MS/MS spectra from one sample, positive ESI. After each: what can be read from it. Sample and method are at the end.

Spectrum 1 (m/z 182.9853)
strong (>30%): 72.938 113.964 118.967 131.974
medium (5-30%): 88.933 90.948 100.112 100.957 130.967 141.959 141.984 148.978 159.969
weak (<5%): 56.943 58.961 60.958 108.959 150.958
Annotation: Likely inorganic or metal-containing ion. Elutes at 4.6 min.

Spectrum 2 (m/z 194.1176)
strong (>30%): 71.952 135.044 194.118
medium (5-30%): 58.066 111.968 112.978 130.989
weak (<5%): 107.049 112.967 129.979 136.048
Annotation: Ion C11H16NO2+, likely [M]+ of C11H16NO2; structure open. Elutes at 4.6 min.

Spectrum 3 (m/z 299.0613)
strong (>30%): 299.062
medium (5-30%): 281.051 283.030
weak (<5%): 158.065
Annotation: Ion formula probably C12H16N2O3PS+. Elutes at 4.6 min.
Assigned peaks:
  299.062 C12H16N2O3PS+ precursor
  283.030 C11H12N2O3PS+ loss of CH4
Structure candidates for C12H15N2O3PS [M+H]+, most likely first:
  CCCc1sc(N)nc1-c1cccc(P(=O)(O)O)c1 0.15
  something else 0.85

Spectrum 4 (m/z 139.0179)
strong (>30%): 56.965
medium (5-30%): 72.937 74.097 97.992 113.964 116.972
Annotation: Likely inorganic or metal-containing ion. Elutes at 4.6 min.

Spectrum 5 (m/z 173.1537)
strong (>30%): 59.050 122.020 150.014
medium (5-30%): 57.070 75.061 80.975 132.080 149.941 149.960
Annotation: Ion C10H21O2+, likely [M+H]+ of C10H20O2; structure open. Much of the strong signal is not assigned to this ion. Elutes at 4.6 min.

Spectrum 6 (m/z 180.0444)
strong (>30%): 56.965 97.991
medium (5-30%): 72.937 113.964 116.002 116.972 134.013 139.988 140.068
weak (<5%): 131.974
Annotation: Likely calcium adduct ion: CaC6H10N3O+. Elutes at 4.6 min.

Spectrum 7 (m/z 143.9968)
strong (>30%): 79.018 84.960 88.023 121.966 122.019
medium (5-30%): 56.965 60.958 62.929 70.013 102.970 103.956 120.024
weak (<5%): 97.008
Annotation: Likely inorganic or metal-containing ion. This scan alone may not settle the call. Elutes at 4.7 min.

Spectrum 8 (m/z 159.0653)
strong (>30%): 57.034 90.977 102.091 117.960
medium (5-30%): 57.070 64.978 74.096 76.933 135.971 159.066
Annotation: Ion formula probably C7H11O4+. This spectrum alone may not be enough to confirm it. Elutes at 4.8 min.

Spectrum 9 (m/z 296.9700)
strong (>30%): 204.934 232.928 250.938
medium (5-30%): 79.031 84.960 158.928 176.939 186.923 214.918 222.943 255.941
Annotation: Likely inorganic or metal-containing ion. Elutes at 4.9 min.

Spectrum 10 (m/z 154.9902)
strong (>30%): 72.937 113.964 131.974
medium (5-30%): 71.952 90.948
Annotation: Likely inorganic or metal-containing ion. Elutes at 4.9 min.

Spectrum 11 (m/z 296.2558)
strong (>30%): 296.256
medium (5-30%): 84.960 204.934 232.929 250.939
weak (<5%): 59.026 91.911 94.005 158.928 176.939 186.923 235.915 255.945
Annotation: Likely inorganic or metal-containing ion. Elutes at 5.0 min.

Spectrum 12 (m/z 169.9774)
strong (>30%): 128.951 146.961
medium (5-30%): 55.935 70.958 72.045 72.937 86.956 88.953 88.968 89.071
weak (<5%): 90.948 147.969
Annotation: Likely inorganic or metal-containing ion. Elutes at 5.0 min.

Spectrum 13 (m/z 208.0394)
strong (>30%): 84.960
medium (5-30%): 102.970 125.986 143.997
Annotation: Likely calcium adduct ion: CaC7H10N3O2+. Elutes at 5.1 min.

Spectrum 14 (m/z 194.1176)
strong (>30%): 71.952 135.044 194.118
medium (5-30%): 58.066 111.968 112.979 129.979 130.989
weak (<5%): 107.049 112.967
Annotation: Ion C11H16NO2+, likely [M]+ of C11H16NO2; structure open. Elutes at 5.1 min.
Assigned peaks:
  194.118 C11H16NO2+ precursor
  135.044 C8H7O2+ loss of C3H9N
  107.049 C7H7O+ loss of C4H9NO
  58.066 C3H8N+ loss of C8H8O2
Structure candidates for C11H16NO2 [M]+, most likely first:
  (4-carboxyphenyl)methyl-trimethylazanium, C[N+](C)(C)Cc1ccc(C(=O)O)cc1 0.48
  (3-carboxyphenyl)methyl-trimethylazanium, C[N+](C)(C)Cc1cccc(C(=O)O)c1 0.03
  something else 0.49

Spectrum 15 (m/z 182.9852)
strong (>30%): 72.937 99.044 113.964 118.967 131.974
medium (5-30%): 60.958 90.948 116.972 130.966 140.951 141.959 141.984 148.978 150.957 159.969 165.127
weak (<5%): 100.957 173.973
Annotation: Likely inorganic or metal-containing ion. Elutes at 5.1 min.

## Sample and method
MS platform: Q Exactive
Preparation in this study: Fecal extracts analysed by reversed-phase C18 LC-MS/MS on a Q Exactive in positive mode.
Sample: run type: standard
Dataset: ONR Primary - Rat - fecal
Accession: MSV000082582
